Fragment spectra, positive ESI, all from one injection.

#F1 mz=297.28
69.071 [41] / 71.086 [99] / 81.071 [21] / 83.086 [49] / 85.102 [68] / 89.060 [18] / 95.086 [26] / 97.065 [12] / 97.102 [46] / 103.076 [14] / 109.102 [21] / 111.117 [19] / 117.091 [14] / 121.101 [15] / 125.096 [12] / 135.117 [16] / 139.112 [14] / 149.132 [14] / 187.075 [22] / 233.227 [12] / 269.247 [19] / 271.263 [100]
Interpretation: Small ions: 117.091 C6H13O2+, 111.117 C8H15+, 109.102 C8H13+, 103.076 C5H11O2+, 97.102 C7H13+, 97.065 C6H9O+, 95.086 C7H11+, 89.060 C4H9O2+, 85.102 C6H13+, 83.086 C6H11+, 81.071 C6H9+, 71.086 C5H11+, 69.071 C5H9+. Often a marker: 89.060 (polyethylene glycol unit); isomers are possible. No confident formula. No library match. Retention time: 50.9 min.

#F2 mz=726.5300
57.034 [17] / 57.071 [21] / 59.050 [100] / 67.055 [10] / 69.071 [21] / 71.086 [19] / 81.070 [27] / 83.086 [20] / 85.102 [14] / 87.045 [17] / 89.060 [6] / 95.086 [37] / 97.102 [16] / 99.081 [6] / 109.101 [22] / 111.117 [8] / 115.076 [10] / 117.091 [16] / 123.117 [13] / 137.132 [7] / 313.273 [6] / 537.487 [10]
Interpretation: Small ions: 137.132 C10H17+, 123.117 C9H15+, 117.091 C6H13O2+, 115.076 C6H11O2+, 111.117 C8H15+, 109.101 C8H13+, 99.081 C6H11O+, 97.102 C7H13+, 95.086 C7H11+, 89.060 C4H9O2+, 87.045 C4H7O2+, 85.102 C6H13+, 83.086 C6H11+, 81.070 C6H9+, 71.086 C5H11+, 69.071 C5H9+, 67.055 C5H7+, 59.050 C3H7O+, 57.071 C4H9+, 57.034 C3H5O+. No confident formula. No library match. Retention time: 50.9 min.

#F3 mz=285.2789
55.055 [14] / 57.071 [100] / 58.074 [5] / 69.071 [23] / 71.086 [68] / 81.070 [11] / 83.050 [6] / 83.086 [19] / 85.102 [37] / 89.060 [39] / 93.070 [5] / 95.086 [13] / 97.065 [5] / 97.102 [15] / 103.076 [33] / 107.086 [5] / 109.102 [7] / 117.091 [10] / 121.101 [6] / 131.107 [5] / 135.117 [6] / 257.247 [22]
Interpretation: Small ions: 117.091 C6H13O2+, 103.076 C5H11O2+, 97.102 C7H13+, 89.060 C4H9O2+, 85.102 C6H13+, 83.086 C6H11+, 83.050 C5H7O+, 81.070 C6H9+, 71.086 C5H11+, 69.071 C5H9+, 57.071 C4H9+, 55.055 C4H7+. Often a marker: 89.060 (polyethylene glycol unit); isomers are possible. No confident formula. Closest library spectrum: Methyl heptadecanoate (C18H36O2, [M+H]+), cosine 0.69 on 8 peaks; too weak to name it. Retention time: 51.0 min.

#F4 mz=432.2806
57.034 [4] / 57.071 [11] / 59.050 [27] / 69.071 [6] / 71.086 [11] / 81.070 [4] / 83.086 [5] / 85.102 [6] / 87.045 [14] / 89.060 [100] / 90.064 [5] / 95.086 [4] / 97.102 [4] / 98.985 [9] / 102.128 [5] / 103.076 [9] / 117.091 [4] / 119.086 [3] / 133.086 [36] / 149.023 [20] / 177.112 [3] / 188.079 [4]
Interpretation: Small ions: 103.076 C5H11O2+, 89.060 C4H9O2+, 87.045 C4H7O2+, 85.102 C6H13+, 83.086 C6H11+, 71.086 C5H11+, 69.071 C5H9+, 59.050 C3H7O+, 57.071 C4H9+. Often a marker: 89.060 (polyethylene glycol unit); isomers are possible. No confident formula. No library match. Retention time: 50.9 min.

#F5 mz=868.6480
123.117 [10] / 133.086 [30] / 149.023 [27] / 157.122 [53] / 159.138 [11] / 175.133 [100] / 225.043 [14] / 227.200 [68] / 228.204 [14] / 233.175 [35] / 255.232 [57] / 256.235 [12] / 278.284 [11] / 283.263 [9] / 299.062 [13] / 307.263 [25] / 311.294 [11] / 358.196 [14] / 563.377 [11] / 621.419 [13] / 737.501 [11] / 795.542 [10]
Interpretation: Small ions: 123.117 C9H15+. No confident formula. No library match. Retention time: 51.0 min.

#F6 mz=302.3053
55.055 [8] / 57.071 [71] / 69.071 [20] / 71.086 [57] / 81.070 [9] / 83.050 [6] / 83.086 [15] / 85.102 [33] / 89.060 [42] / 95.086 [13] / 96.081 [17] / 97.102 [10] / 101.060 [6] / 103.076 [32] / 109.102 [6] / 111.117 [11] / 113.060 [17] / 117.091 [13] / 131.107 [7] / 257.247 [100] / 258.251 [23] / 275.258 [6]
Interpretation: Small ions: 117.091 C6H13O2+, 103.076 C5H11O2+, 101.060 C5H9O2+, 97.102 C7H13+, 96.081 C6H10N+, 95.086 C7H11+, 89.060 C4H9O2+, 85.102 C6H13+, 83.086 C6H11+, 83.050 C5H7O+, 81.070 C6H9+, 71.086 C5H11+, 69.071 C5H9+, 57.071 C4H9+, 55.055 C4H7+. Often a marker: 89.060 (polyethylene glycol unit); isomers are possible. No confident formula. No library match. Retention time: 50.9 min.

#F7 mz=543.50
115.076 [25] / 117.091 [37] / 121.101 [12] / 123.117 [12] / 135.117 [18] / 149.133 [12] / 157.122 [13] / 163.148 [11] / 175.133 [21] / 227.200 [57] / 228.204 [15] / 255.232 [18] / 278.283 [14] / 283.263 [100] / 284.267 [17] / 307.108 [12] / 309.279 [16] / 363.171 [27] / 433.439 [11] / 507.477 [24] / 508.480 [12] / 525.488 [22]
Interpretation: Small ions: 163.148 C12H19+, 149.133 C11H17+, 135.117 C10H15+, 123.117 C9H15+, 121.101 C9H13+, 115.076 C6H11O2+. No confident formula. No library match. Retention time: 51.0 min.

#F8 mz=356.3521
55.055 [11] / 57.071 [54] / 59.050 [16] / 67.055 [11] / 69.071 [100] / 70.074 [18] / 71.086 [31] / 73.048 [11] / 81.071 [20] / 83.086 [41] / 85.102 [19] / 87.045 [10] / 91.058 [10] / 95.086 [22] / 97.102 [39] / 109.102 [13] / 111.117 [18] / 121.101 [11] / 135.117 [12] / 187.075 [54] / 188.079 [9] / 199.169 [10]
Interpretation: Small ions: 135.117 C10H15+, 121.101 C9H13+, 111.117 C8H15+, 109.102 C8H13+, 97.102 C7H13+, 95.086 C7H11+, 87.045 C4H7O2+, 85.102 C6H13+, 83.086 C6H11+, 81.071 C6H9+, 71.086 C5H11+, 69.071 C5H9+, 67.055 C5H7+, 59.050 C3H7O+, 57.071 C4H9+, 55.055 C4H7+. No confident formula. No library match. Retention time: 50.9 min.

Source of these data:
Organism or sample type: Theonella swinhoei
Mass spectrometer: Q Exactive
Preparation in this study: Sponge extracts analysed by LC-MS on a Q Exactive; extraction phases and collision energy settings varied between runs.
Title: Theonella swinhoei (white chemotype)
MassIVE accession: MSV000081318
